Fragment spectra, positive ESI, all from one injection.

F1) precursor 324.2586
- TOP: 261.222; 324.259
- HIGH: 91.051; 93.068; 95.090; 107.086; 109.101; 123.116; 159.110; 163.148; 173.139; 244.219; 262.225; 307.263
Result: By mass alone: 123.116 C9H15+, 109.101 C8H13+, 107.086 C8H11+. tR 6.0 min.

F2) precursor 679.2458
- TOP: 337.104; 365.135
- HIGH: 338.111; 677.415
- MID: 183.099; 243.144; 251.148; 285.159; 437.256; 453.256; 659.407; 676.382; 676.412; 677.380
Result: Ion formula probably C35H35N8O5S+. tR 6.0 min.
Peaks:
  183.099 = C6H11N6O+
  243.144 = C10H19N4O3+
  338.111 = C18H16N3O4+
Ranked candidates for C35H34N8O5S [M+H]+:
  [C-]#[N+]C(=Cc1cc2c(s1)-c1ccc(N(C)CCOC(=O)NCc3ccc(COc4nc(N)nc5nc[nH]c45)cc3)cc1C2(C)C)C(=O)OC: 20%
  COC(=O)C(C#N)=Cc1cc2c(s1)-c1ccc(N(C)CCOC(=O)NCc3ccc(COc4nc(N)nc5nc[nH]c45)cc3)cc1C2(C)C: 6%
  none of these: 74%

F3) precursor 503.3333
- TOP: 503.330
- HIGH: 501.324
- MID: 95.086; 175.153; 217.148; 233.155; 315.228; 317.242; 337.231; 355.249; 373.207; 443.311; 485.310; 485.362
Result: Losses from the precursor: C2H4O2 to 443.311. By mass alone: 95.086 C7H11+. tR 6.4 min.

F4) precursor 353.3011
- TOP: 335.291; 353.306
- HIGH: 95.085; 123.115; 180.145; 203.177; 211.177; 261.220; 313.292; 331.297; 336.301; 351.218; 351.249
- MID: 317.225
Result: Ion formula probably C22H41O3+. A better scan would help confirm this. tR 6.5 min.

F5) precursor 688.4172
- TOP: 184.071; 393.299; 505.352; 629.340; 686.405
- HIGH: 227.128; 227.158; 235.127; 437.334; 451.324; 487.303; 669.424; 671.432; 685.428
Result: Ion formula probably C33H64NNaO10P+. Another ion of the same compound would help confirm this. tR 6.5 min.
Peaks:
  227.128 = C12H19O4+
  487.303 = C22H48O9P+
  629.340 = C30H55NaO10P+ loss of C3H9N

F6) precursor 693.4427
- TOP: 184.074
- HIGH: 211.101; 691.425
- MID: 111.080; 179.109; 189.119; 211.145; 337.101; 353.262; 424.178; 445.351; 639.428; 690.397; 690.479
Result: A weak lead: PS 28:2, C34H62NO10P, [M+NH4]+. tR 7.0 min.
Peaks:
  111.080 = C7H11O+
  639.428 = C31H64N2O9P+ loss of C3H2O

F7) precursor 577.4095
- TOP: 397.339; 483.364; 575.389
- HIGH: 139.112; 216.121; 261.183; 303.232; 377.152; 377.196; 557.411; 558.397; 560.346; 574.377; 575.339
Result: Ion formula probably C34H57O7+. tR 7.0 min.

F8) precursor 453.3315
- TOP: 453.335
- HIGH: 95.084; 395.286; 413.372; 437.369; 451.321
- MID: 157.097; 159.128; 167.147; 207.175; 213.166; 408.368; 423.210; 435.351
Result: Ion formula probably C30H45O3+. A better scan would help confirm this. Some main peaks are unassigned, so the spectrum may be mixed. tR 7.3 min.

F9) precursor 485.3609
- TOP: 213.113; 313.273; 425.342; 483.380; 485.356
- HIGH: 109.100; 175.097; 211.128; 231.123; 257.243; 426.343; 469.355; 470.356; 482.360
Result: Losses from the precursor: C2H4O2 to 425.342. tR 7.6 min.

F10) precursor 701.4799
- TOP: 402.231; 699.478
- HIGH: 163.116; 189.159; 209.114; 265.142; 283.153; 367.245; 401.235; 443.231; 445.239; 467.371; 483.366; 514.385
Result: No confident match or formula. tR 8.0 min.

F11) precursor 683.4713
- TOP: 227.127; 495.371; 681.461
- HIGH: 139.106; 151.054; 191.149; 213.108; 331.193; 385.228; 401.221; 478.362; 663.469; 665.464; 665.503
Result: Losses from the precursor: H2O to 665.464, HF to 663.469. tR 8.1 min.

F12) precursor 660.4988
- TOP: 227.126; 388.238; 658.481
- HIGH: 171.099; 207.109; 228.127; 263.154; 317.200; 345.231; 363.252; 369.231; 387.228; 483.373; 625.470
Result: Ion formula probably C36H70NO9+. A better scan would help confirm this. tR 8.3 min.

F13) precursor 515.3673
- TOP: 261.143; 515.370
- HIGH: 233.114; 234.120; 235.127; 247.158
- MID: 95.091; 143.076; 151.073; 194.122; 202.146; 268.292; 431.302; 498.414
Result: Unassigned. tR 8.5 min.

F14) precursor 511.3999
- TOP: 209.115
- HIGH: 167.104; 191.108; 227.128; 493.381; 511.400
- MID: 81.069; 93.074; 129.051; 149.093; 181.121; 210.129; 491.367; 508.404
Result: Ion formula probably C30H55O6+. Another ion of the same compound would help confirm this. Some main peaks are unassigned, so the spectrum may be mixed. tR 8.6 min.

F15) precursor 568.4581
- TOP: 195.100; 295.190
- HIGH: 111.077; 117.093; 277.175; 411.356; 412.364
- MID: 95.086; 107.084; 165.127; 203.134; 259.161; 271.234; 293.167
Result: Likely formula C33H58O6 ([M+NH4]+, ion C33H62NO6+). A better scan would help confirm this. tR 8.7 min.
Peaks:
  95.086 = C7H11+
  165.127 = C11H17O+
  195.100 = C11H15O3+
  295.190 = C17H27O4+

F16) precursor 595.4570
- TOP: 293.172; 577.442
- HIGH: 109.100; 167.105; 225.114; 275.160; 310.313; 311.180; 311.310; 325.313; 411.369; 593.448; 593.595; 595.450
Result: Unassigned. tR 9.0 min.

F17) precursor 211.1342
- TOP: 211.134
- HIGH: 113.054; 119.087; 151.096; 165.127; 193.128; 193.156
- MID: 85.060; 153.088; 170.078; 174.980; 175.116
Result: The ion is C12H19O3+. A better scan would help confirm this. tR 9.3 min.

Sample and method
MS platform: maXis
Sample metadata: run type: blank
Study: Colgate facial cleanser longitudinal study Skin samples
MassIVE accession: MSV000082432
